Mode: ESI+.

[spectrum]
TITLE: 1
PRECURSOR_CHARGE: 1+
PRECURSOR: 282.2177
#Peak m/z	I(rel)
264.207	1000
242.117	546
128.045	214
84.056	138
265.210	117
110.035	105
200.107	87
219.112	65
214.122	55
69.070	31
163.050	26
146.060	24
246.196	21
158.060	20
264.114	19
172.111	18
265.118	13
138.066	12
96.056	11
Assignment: Likely formula C15H27N3O2 ([M+H]+, ion C15H28N3O2+). Likely class: Organooxygen compounds. Retention time: 7.6 min.
Peaks:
84.056: C3H6N3+
110.035: C4H4N3O+
128.045: C4H6N3O2+
264.207: C15H26N3O+

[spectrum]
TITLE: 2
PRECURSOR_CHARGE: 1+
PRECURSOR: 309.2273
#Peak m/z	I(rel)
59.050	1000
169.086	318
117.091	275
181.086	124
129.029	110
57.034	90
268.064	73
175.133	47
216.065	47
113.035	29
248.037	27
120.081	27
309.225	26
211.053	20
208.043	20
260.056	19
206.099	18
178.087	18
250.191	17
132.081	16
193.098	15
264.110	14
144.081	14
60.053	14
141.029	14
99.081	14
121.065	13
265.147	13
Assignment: [M+H]+ of C15H32O6; a weak lead is PPG (5), CC(O)COC(C)COC(C)COC(C)COC(C)CO or something close to it. Another ion of the same compound would help confirm this. Retention time: 7.6 min.
Peaks:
57.034: C3H5O+
59.050: C3H7O+
117.091: C6H13O2+
169.086: C9H13O3+
175.133: C9H19O3+
309.225: C15H33O6+ precursor

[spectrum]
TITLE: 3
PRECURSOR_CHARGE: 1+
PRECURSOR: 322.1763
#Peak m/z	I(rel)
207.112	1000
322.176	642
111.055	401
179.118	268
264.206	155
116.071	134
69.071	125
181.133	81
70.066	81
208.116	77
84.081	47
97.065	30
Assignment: Likely formula C16H23N3O4 ([M+H]+, ion C16H24N3O4+). Retention time: 7.6 min.
Peaks:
69.071: C5H9+
70.066: C4H8N+
84.081: C5H10N+
111.055: C5H7N2O+
116.071: C5H10NO2+
179.118: C10H15N2O+
181.133: C10H17N2O+
207.112: C11H15N2O2+
322.176: C16H24N3O4+ precursor

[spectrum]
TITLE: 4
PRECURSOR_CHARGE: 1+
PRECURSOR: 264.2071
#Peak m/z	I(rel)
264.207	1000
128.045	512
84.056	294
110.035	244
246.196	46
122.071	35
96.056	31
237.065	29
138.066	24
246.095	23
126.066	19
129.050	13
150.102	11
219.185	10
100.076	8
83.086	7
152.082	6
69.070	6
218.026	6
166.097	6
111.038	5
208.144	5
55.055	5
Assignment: Ion formula C15H26N3O+; adduct and structure open. Another ion of the same compound would help confirm this. Retention time: 7.6 min.
Peaks:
84.056: C3H6N3+
96.056: C4H6N3+
110.035: C4H4N3O+
122.071: C6H8N3+
138.066: C6H8N3O+
246.196: C15H24N3+
264.207: C15H26N3O+ precursor

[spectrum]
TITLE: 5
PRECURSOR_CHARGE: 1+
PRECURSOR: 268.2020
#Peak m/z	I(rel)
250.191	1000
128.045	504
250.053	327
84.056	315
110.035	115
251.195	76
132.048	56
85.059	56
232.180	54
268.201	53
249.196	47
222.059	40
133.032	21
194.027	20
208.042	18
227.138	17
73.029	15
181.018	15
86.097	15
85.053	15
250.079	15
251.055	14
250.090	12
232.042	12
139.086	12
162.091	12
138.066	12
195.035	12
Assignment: Likely formula C14H25N3O2 ([M+H]+, ion C14H26N3O2+). Retention time: 7.6 min.
Peaks:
84.056: C3H6N3+
110.035: C4H4N3O+
128.045: C4H6N3O2+
232.180: C14H22N3+
250.191: C14H24N3O+
268.201: C14H26N3O2+ precursor

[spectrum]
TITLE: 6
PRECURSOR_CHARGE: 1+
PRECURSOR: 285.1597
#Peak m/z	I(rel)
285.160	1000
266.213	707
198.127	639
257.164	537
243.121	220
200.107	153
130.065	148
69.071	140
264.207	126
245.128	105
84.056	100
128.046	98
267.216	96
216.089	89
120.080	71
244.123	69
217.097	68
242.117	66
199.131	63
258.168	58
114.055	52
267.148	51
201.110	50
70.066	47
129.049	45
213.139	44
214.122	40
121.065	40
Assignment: Likely formula C17H20N2O2 ([M+H]+, ion C17H21N2O2+). Retention time: 7.6 min.
Peaks:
69.071: C5H9+
70.066: C4H8N+
114.055: C5H8NO2+
120.080: C8H10N+
121.065: C8H9O+
130.065: C9H8N+
198.127: C14H16N+
200.107: C13H14NO+
213.139: C14H17N2+
214.122: C14H16NO+
216.089: C12H12N2O2+•
217.097: C12H13N2O2+
242.117: C15H16NO2+
245.128: C14H17N2O2+
257.164: C16H21N2O+
267.148: C17H19N2O+
285.160: C17H21N2O2+ precursor

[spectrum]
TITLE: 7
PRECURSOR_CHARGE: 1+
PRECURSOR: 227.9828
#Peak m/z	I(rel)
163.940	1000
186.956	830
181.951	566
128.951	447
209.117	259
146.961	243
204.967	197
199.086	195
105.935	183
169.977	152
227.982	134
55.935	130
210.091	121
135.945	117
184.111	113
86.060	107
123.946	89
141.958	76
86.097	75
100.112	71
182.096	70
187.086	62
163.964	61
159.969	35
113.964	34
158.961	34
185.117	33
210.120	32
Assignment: Reads as inorganic or metal-containing ion. Retention time: 7.6 min.

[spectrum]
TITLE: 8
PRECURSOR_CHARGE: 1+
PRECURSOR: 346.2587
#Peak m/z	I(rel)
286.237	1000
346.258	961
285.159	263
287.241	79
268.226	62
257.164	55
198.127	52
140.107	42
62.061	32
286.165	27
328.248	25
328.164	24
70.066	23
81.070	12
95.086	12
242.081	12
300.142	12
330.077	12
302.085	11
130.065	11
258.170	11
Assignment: Best ion formula, uncertain: C18H36NO5+. Retention time: 7.6 min.
Peaks:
140.107: C8H14NO+
268.226: C16H30NO2+
286.237: C16H32NO3+
346.258: C18H36NO5+ precursor

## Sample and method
Organisms in the study include: Maribacter ulvicola strain DSM 15366, Algoriphagus sp. PR1, Zobellia uliginosa, Labrenzia sp. 011
Study design: Marine bacteria were cultured in marine broth and extracted by solid-phase extraction with stepwise methanol elution (20, 50, 100%). The data are for metabolite profiling of the extracts, with no defined comparison.
Medium: marine broth
Extract: SPE with methanol steps (20, 50, 100%)
Project: SPE extracts of four marine bacteria cultured in marine broth
